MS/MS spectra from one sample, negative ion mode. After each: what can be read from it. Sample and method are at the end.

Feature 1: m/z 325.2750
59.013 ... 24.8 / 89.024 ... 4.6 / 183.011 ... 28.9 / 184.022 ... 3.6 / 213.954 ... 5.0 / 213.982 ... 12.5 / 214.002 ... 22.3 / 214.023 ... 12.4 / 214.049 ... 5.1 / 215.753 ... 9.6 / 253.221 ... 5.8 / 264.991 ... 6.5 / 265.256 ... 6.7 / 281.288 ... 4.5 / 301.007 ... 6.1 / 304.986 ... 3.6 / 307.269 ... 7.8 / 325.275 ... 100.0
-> Best ion formula, uncertain: C20H37O3-. Elutes at 9.9 min. CE 40.

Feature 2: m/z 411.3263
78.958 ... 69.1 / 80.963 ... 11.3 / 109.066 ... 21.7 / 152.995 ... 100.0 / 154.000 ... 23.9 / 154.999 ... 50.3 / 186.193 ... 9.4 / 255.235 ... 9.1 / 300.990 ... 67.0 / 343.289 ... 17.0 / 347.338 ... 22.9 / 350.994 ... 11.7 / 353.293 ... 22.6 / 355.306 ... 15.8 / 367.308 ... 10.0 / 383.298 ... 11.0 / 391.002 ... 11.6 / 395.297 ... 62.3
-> Best ion formula, uncertain: C28H43O2-. The spectrum may be mixed. Elutes at 9.9 min. CE 40.

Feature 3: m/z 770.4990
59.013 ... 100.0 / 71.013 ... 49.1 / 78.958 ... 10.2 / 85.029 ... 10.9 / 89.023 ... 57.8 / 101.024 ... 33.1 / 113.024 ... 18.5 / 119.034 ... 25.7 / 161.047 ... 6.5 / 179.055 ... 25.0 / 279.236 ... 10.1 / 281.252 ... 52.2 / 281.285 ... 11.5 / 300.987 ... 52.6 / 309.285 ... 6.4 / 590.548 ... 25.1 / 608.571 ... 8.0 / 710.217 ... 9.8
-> No confident match or formula. The spectrum may be mixed. Elutes at 9.9 min. CE 40.

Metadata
Source: Triticum aestivum
Mass spectrometer: Thermo Q Exactive HF-X Orbitrap
Extract: 80% methanol
Method: negative polarity, C18
Material: grain
Strain: Zhoumai 22
Run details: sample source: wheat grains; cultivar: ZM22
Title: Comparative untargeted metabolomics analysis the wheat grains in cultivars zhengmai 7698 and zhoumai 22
